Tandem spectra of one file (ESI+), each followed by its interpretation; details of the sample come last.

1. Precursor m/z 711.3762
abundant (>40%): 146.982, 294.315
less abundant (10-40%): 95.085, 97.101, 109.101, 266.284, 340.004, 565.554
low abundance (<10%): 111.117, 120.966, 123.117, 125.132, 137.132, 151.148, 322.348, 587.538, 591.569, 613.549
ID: By mass alone: 137.132 C10H17+, 123.117 C9H15+, 111.117 C8H15+, 109.101 C8H13+, 97.101 C7H13+, 95.085 C7H11+. Eluted at 61.0 min.

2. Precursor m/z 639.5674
abundant (>40%): 307.299 [C21H39O+], 639.576 [precursor]
less abundant (10-40%): 93.070 [C7H9+], 95.085 [C7H11+], 97.064 [C6H9O+], 97.101 [C7H13+], 105.069 [C8H9+], 107.085 [C8H11+], 109.101 [C8H13+], 119.085 [C9H11+], 121.101 [C9H13+], 135.117 [C10H15+], 311.294 [C20H39O2+], 313.252 [C22H33O+]
low abundance (<10%): 91.054 [C7H7+], 123.117 [C9H15+], 283.263 [C18H35O2+], 621.560 [C43H73O2+ (loss of H2O)]
ID: Best ion formula, uncertain: C43H75O3+. Eluted at 60.2 min.

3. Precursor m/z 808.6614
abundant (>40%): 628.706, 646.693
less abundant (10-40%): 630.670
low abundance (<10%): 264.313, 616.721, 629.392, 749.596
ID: The ion is C48H90NO8+. This scan alone may not settle the call. Much of the strong signal is not assigned to this ion. Eluted at 60.4 min.

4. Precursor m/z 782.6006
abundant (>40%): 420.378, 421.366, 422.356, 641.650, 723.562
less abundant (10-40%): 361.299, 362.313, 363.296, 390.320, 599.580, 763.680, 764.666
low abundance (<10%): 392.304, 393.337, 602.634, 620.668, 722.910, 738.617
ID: Best ion formula, uncertain: C45H85NO7P+. This scan alone may not settle the call. Eluted at 61.0 min.

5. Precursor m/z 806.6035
abundant (>40%): 184.073 [C5H15NO4P+], 415.320 [C27H43O3+]
less abundant (10-40%): 91.054 [C7H7+], 93.069 [C7H9+], 95.085 [C7H11+], 105.070 [C8H9+], 107.085 [C8H11+], 109.101 [C8H13+], 119.085 [C9H11+], 121.101 [C9H13+], 131.085 [C10H11+], 133.101 [C10H13+], 147.117 [C11H15+], 294.315 [C20H40N+], 348.362 [C24H46N+], 361.273 [C23H37O3+], 389.305 [C25H41O3+], 392.292 [C20H43NO4P+]
ID: Best ion formula, uncertain: C47H85NO7P+. Confidence 0.69. Eluted at 60.9 min.

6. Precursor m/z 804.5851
abundant (>40%): 420.337
less abundant (10-40%): 385.305, 786.618
low abundance (<10%): 184.015 [C7H7NO3P+], 421.006, 605.568, 663.632, 760.620, 761.618
ID: The ion is C47H83NO7P+. Class: Glycerophospholipids. This scan alone may not settle the call. Confidence 0.98. Eluted at 60.5 min.

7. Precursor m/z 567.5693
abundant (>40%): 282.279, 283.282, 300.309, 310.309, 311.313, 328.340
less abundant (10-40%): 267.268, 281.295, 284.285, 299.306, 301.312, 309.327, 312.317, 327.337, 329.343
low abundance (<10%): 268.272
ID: The ion is C36H73N2O2+. What was isolated is the M+2 isotope of that ion. Eluted at 60.3 min.

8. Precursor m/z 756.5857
abundant (>40%): 390.288
less abundant (10-40%): 367.360, 418.344 [C23H49NO3P+], 738.684
low abundance (<10%): 339.306, 615.627, 712.595
ID: The ion is C43H83NO7P+. Class: Glycerophospholipids. This scan alone may not settle the call. Confidence 0.97. Eluted at 60.5 min.

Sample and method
Organism: Homo sapiens
Acquired on: LTQ Orbitrap Velos
Sample metadata: material: Calu-3 2B4 cells; treatment: MERS-CoV delta16 mutant infection; method: lipidomics, positive mode; time: 18 hours
Project: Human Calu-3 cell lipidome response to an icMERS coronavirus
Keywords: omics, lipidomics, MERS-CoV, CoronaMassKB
